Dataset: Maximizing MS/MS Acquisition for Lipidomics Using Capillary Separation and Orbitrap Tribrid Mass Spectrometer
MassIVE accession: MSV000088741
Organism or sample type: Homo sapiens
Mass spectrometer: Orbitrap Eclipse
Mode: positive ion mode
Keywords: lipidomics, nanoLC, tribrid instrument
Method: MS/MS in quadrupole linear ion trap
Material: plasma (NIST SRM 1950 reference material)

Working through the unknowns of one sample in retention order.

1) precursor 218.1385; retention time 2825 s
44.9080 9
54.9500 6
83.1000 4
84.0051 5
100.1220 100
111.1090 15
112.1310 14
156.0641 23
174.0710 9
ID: Ion formula probably C10H20NO4+. Much of the strong signal is not assigned to this ion.

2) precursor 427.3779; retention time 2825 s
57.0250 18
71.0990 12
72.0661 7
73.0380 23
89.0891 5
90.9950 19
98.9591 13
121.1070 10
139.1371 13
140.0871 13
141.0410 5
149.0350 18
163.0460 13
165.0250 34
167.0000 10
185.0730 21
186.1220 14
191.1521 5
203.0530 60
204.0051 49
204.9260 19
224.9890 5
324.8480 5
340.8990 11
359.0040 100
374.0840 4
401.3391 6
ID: The ion is C26H51O4+. A better scan would help confirm this. Much of the strong signal is not assigned to this ion.

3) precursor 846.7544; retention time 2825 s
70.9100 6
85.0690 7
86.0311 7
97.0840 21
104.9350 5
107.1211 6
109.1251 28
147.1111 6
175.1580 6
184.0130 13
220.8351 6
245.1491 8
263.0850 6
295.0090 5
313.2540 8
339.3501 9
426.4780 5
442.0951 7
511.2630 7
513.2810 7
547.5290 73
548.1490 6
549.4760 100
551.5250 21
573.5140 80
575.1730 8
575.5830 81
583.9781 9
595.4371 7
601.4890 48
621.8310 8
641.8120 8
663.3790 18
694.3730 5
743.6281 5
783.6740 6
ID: Ion formula probably C53H100NO6+.

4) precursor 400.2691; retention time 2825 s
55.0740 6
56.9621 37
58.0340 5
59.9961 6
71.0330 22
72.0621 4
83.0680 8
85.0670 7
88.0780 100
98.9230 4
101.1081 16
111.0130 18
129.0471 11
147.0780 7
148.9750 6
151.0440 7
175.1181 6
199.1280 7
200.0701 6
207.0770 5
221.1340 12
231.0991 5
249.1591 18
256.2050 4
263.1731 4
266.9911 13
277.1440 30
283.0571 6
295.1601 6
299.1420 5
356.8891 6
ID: Ion formula probably C21H38NO6+. A better scan would help confirm this. Much of the strong signal is not assigned to this ion.

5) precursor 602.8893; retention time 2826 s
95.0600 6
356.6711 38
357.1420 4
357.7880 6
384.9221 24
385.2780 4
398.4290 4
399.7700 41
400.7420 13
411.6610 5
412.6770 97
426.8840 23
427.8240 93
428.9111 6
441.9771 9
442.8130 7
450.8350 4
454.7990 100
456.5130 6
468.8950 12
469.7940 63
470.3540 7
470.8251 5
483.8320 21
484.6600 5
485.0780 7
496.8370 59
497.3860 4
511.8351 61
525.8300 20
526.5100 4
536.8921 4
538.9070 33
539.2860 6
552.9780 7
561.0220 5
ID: Reads as inorganic or metal-containing ion. Confidence 0.65.

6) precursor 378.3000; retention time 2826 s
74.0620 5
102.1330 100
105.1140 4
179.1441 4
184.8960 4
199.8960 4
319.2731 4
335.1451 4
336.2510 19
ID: Ion formula probably C23H40NO3+. Much of the strong signal is not assigned to this ion.

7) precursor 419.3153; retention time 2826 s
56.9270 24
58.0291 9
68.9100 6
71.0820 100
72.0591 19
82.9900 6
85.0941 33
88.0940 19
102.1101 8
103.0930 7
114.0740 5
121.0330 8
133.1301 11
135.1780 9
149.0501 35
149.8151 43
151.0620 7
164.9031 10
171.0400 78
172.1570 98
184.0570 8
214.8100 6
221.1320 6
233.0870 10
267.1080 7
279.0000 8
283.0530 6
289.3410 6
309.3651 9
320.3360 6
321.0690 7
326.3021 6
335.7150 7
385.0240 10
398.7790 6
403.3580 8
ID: Ion formula probably C26H43O4+. Much of the strong signal is not assigned to this ion.

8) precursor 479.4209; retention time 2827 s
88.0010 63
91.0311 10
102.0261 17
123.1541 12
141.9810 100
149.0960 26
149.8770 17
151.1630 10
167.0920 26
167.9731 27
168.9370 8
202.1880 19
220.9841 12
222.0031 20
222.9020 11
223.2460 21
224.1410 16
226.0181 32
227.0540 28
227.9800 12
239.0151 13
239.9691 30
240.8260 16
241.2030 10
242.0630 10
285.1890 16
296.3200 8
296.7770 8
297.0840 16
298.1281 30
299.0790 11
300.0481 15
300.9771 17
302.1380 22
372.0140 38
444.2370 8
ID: No confident match or formula.

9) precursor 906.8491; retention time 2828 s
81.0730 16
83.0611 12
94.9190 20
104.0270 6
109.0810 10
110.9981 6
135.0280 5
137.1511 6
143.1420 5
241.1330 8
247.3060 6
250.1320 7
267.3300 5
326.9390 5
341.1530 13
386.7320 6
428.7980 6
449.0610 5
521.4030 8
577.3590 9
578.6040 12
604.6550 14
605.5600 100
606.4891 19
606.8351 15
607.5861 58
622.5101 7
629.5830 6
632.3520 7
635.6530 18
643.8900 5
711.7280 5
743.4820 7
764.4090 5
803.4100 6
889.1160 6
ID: Ion formula probably C57H112NO6+.

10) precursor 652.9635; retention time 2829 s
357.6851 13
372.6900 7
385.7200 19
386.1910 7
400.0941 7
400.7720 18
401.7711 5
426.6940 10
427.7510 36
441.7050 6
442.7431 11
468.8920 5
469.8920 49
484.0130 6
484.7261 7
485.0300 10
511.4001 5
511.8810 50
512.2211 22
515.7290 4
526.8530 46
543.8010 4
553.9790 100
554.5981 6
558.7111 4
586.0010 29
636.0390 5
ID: Reads as inorganic or metal-containing ion. Confidence 0.65.

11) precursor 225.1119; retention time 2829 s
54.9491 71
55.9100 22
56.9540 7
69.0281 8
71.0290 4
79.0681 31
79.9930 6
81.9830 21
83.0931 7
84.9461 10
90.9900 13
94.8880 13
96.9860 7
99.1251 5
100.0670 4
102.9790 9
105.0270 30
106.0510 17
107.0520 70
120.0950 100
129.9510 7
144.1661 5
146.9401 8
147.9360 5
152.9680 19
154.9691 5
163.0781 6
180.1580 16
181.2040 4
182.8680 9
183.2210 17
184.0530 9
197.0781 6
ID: The ion is C12H17O4+. A better scan would help confirm this. Much of the strong signal is not assigned to this ion.

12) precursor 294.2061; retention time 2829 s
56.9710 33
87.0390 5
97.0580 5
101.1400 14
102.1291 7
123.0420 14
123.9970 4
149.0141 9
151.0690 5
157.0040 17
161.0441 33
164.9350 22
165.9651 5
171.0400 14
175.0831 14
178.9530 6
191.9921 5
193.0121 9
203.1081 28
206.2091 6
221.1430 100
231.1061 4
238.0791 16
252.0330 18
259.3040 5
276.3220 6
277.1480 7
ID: The ion is C17H28NO3+. A better scan would help confirm this. Much of the strong signal is not assigned to this ion.

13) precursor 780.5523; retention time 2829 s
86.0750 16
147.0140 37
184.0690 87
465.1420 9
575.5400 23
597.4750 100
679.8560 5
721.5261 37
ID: Probably PC 34:2, C42H80NO8P, as [M+Na]+. Another ion of the same compound would help confirm this. Confidence 0.82.

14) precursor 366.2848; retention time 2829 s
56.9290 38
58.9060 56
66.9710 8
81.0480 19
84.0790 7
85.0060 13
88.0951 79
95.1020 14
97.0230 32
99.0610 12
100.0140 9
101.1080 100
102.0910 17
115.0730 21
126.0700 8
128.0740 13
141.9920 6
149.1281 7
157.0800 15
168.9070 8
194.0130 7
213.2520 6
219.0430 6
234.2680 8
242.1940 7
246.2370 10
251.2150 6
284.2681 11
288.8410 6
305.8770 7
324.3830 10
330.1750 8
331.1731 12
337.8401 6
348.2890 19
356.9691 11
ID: No confident match or formula.

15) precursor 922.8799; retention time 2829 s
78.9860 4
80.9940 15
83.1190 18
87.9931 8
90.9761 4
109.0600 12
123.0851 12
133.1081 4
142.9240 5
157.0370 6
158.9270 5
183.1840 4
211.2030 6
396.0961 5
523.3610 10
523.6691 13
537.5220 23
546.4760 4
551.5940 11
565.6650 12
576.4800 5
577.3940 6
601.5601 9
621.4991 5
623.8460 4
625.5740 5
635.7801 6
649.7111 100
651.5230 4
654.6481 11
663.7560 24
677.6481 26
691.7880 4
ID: The ion is C58H116NO6+.
